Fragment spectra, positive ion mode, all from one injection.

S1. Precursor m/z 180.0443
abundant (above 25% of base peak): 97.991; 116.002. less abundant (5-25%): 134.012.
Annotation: Probably not a sample metabolite as such: calcium adduct ion, CaC6H10N3O+. Estimated probability 0.90. Retention time: 2.1 min.

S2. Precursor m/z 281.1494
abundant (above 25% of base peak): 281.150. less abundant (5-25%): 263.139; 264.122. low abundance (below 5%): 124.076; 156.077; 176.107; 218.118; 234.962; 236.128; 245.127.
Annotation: Tentative composition C14H21N2O4+. Estimated probability 0.89. Retention time: 2.9 min.
Peaks: 124.076: C7H10NO+ | 176.107: C11H14NO+ | 218.118: C13H16NO2+ loss of CH5NO2 | 236.128: C13H18NO3+ loss of CH3NO | 263.139: C14H19N2O3+ loss of H2O | 281.150: C14H21N2O4+ (precursor)

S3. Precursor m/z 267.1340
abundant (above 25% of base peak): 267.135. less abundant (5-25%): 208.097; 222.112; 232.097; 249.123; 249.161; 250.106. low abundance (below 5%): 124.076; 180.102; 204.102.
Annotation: Ion formula C13H19N2O4+; adduct and structure open. Estimated probability 0.99. Retention time: 2.8 min.
Peaks: 124.076: C7H10NO+ | 180.102: C10H14NO2+ loss of C3H5NO2 | 204.102: C12H14NO2+ loss of CH5NO2 | 208.097: C11H14NO3+ loss of C2H5NO | 222.112: C12H16NO3+ loss of CH3NO | 232.097: C13H14NO3+ loss of H2O + NH3 | 249.123: C13H17N2O3+ loss of H2O | 267.135: C13H19N2O4+ (precursor)

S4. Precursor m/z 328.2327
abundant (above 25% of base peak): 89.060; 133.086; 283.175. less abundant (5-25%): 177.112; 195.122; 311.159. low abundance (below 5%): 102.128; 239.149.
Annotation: Tentatively CCOCCOCCOCCOCCOCCOCCO (C14H30O7, [M+NH4]+). Class: Organooxygen compounds. Estimated probability 0.63. Retention time: 2.9 min.
Possible structures for C14H30O7 [M+NH4]+ (probability): CCOCCOCCOCCOCCOCCOCCO (63%) | not listed (37%)
Peaks: 89.060: C4H9O2+ | 133.086: C6H13O3+ | 177.112: C8H17O4+ | 195.122: C8H19O5+ | 239.149: C10H23O6+ loss of C4H11NO | 283.175: C12H27O7+ loss of C2H7N

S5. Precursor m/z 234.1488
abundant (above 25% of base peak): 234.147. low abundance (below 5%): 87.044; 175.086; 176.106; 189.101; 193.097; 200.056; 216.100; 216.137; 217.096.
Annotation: Tentative composition C14H20NO2+. Retention time: 2.5 min.

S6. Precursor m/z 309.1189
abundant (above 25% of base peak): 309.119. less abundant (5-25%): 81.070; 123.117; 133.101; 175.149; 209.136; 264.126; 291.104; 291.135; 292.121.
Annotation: Fragments with one fitting formula: 133.101 C10H13+, 123.117 C9H15+, 81.070 C6H9+. Formula: undetermined. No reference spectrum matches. Retention time: 2.5 min.

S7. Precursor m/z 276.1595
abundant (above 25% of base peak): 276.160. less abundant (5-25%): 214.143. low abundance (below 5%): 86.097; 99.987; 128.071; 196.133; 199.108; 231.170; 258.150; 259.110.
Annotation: Ion formula C16H22NO3+; adduct and structure open. Retention time: 2.3 min.

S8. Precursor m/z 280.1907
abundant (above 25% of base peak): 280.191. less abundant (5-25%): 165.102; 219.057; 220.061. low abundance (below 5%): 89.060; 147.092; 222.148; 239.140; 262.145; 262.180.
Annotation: Tentative composition C16H26NO3+. A better scan would help confirm this. Retention time: 2.4 min.

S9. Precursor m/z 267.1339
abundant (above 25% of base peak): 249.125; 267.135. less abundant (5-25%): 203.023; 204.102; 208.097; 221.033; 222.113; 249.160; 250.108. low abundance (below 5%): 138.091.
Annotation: Ion formula C13H19N2O4+; adduct and structure open. A better scan would help confirm this. Estimated probability 0.95. Retention time: 2.3 min.
Peaks: 138.091: C8H12NO+ | 204.102: C12H14NO2+ loss of CH5NO2 | 208.097: C11H14NO3+ loss of C2H5NO | 222.113: C12H16NO3+ loss of CH3NO | 250.108: C13H16NO4+ loss of NH3 | 267.135: C13H19N2O4+ (precursor)

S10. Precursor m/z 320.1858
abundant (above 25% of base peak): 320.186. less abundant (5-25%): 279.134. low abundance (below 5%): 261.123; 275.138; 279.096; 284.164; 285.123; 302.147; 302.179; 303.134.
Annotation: Ion formula C18H26NO4+; adduct and structure open. A better scan would help confirm this. Retention time: 2.8 min.

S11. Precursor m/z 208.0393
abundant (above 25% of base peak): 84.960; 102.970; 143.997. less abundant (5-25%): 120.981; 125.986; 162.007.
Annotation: Probably not a sample metabolite as such: calcium adduct ion, CaC7H10N3O2+. Estimated probability 0.80. Retention time: 2.4 min.

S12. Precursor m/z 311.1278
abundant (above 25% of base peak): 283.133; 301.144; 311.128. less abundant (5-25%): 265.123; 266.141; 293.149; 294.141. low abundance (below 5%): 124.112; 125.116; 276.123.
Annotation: Ion formula C19H19O4+; adduct and structure open. Retention time: 2.9 min.

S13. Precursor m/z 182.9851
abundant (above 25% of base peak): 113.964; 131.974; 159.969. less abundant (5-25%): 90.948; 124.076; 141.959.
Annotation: Reads as inorganic or metal-containing ion. Estimated probability 0.80. Retention time: 2.1 min.

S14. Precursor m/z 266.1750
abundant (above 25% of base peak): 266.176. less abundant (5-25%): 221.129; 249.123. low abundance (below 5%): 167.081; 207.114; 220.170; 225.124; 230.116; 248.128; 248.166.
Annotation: Ion formula C15H24NO3+; adduct and structure open. A better scan would help confirm this. Retention time: 2.5 min.

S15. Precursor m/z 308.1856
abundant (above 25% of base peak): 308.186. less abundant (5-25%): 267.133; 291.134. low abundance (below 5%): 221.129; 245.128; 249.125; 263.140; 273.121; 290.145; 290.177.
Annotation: Tentative composition C17H26NO4+. A better scan would help confirm this. Retention time: 2.8 min.

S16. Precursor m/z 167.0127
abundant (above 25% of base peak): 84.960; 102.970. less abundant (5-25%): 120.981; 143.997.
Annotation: Reads as inorganic or metal-containing ion. Estimated probability 0.80. Retention time: 2.1 min.

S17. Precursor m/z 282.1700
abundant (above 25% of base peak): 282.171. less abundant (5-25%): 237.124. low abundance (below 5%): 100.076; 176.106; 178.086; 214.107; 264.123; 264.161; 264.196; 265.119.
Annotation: C15H24NO4+; most likely C15H23NO4 as [M+H]+. No structure assigned. Retention time: 2.8 min.

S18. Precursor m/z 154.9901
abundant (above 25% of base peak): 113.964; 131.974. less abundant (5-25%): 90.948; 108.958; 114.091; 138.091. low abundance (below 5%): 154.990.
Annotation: Probably not a sample metabolite as such: iron adduct ion, FeC4H7N2O+. Estimated probability 0.92. Retention time: 2.2 min.

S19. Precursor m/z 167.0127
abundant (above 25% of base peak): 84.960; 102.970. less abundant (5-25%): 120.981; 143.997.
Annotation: Reads as inorganic or metal-containing ion. Estimated probability 0.80. Retention time: 2.7 min.

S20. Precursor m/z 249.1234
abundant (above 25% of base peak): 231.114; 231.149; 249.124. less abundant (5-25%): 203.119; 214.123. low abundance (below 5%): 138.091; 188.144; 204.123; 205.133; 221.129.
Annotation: Tentative composition C13H17N2O3+. Retention time: 2.4 min.

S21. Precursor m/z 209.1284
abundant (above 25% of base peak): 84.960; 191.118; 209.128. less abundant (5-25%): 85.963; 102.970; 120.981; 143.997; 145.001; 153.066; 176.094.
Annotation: Tentative composition C11H17N2O2+. Retention time: 2.4 min.

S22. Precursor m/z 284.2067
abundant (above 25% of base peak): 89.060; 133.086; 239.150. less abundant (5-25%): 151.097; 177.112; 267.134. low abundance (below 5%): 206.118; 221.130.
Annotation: Tentatively 3,6,9,12,15-Pentaoxaheptadecan-1-ol, CCOCCOCCOCCOCCOCCO (C12H26O6, [M+NH4]+). Class: Organooxygen compounds. Estimated probability 0.53. Retention time: 2.5 min.
Possible structures for C12H26O6 [M+NH4]+ (probability): 3,6,9,12,15-Pentaoxaheptadecan-1-ol, CCOCCOCCOCCOCCOCCO (53%) | not listed (47%)
Peaks: 89.060: C4H9O2+ | 133.086: C6H13O3+ | 151.097: C6H15O4+ | 239.150: C10H23O6+ loss of C2H7N

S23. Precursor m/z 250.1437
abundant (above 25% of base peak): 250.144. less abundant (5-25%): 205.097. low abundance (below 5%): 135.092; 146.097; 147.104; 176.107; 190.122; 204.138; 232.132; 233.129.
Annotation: Tentative composition C14H20NO3+. Retention time: 2.2 min.

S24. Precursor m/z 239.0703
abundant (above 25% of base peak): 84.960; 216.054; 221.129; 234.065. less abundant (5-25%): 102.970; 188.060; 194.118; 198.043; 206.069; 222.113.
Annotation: Probably not a sample metabolite as such: calcium adduct ion, CaC9H15N2O3+. Estimated probability 0.63. Retention time: 2.7 min.

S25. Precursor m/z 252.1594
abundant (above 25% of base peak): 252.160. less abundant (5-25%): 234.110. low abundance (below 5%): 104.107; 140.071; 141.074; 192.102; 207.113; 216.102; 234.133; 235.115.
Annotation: Tentative composition C14H22NO3+. Retention time: 2.8 min.

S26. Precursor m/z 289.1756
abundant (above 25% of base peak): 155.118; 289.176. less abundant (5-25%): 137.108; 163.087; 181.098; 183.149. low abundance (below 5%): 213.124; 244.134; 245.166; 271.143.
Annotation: Tentative composition C13H25N2O5+. This ion alone may not settle the call. Estimated probability 0.60. Retention time: 2.6 min.
Peaks: 137.108: C8H13N2+ | 155.118: C8H15N2O+ | 183.149: C10H19N2O+ | 213.124: C10H17N2O3+ loss of C3H8O2 | 289.176: C13H25N2O5+ (precursor)

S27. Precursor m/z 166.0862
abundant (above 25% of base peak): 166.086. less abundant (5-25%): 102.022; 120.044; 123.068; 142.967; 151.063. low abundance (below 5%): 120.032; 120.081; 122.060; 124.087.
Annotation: C9H12NO2+; most likely C9H11NO2 as [M+H]+. No structure assigned. Estimated probability 0.73. Retention time: 2.1 min.
Peaks: 120.044: C7H6NO+ loss of C2H6O | 120.081: C8H10N+ loss of CH2O2 | 122.060: C7H8NO+ loss of C2H4O | 123.068: C7H9NO+• | 151.063: C8H9NO2+• | 166.086: C9H12NO2+ (precursor)

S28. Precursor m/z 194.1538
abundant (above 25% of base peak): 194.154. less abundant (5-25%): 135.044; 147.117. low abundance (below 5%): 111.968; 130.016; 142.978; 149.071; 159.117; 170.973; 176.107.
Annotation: Ion formula C12H20NO+; adduct and structure open. Retention time: 2.1 min.

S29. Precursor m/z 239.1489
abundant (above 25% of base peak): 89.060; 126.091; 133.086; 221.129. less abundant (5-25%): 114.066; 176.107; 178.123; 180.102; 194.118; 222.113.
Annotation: Fragments with one fitting formula: 133.086 C6H13O3+, 126.091 C7H12NO+, 114.066 C4H8N3O+, 89.060 C4H9O2+. Formula: undetermined. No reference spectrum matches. Retention time: 2.5 min.

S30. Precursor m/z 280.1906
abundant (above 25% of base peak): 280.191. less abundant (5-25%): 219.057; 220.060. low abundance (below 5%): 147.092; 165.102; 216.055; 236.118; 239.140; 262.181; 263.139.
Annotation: Tentative composition C16H26NO3+. A better scan would help confirm this. Retention time: 2.8 min.

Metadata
Source given for the study: environmental samples
Acquired on: Q Exactive
Study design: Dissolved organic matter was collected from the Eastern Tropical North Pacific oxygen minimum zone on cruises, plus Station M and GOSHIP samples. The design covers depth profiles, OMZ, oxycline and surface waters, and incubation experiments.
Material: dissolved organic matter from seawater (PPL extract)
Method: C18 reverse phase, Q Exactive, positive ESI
Extract: solid phase extraction (PPL), methanol
Title: Lab ETNP 2017 and 2018
MassIVE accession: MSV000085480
